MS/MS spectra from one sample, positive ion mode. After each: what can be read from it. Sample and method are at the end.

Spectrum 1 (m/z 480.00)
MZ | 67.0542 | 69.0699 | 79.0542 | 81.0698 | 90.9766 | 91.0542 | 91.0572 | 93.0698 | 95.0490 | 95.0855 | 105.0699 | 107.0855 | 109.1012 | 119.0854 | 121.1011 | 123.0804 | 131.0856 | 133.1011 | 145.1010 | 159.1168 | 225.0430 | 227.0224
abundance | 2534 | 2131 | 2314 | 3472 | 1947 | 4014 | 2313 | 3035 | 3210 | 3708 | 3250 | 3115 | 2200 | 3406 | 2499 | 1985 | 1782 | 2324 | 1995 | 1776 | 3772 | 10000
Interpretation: By mass alone: 159.1168 C12H15+, 145.1010 C11H13+, 133.1011 C10H13+, 131.0856 C10H11+, 123.0804 C8H11O+, 121.1011 C9H13+, 119.0854 C9H11+, 109.1012 C8H13+, 107.0855 C8H11+, 105.0699 C8H9+, 95.0855 C7H11+, 95.0490 C6H7O+, 93.0698 C7H9+, 91.0542 C7H7+, 81.0698 C6H9+, 79.0542 C6H7+, 69.0699 C5H9+, 67.0542 C5H7+. It comes off at 15.1 min.

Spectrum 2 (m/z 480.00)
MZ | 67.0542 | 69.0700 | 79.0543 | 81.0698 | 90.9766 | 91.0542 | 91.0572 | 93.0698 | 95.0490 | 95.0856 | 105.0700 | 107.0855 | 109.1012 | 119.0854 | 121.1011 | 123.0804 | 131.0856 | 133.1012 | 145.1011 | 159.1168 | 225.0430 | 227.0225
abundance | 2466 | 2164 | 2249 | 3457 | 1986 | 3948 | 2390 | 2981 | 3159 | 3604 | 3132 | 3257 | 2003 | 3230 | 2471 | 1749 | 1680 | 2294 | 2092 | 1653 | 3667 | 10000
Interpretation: By mass alone: 159.1168 C12H15+, 145.1011 C11H13+, 133.1012 C10H13+, 131.0856 C10H11+, 123.0804 C8H11O+, 121.1011 C9H13+, 119.0854 C9H11+, 109.1012 C8H13+, 107.0855 C8H11+, 105.0700 C8H9+, 95.0856 C7H11+, 95.0490 C6H7O+, 93.0698 C7H9+, 91.0542 C7H7+, 81.0698 C6H9+, 79.0543 C6H7+, 69.0700 C5H9+, 67.0542 C5H7+. It comes off at 15.1 min.

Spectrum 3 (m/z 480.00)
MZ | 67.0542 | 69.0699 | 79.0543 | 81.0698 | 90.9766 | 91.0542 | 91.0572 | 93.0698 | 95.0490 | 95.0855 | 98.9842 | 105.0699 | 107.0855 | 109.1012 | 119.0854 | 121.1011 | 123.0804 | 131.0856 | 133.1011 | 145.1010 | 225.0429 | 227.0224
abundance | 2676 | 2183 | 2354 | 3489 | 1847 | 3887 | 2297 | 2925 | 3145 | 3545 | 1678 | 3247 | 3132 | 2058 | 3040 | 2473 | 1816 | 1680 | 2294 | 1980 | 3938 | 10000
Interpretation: By mass alone: 145.1010 C11H13+, 133.1011 C10H13+, 131.0856 C10H11+, 123.0804 C8H11O+, 121.1011 C9H13+, 119.0854 C9H11+, 109.1012 C8H13+, 107.0855 C8H11+, 105.0699 C8H9+, 95.0855 C7H11+, 95.0490 C6H7O+, 93.0698 C7H9+, 91.0542 C7H7+, 81.0698 C6H9+, 79.0543 C6H7+, 69.0699 C5H9+, 67.0542 C5H7+. It comes off at 15.1 min.

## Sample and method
Source given for the study: Water
Material: drinking water passive sampler extract
Method: in-house method, reversed-phase LC-HRMS
Keywords: Network
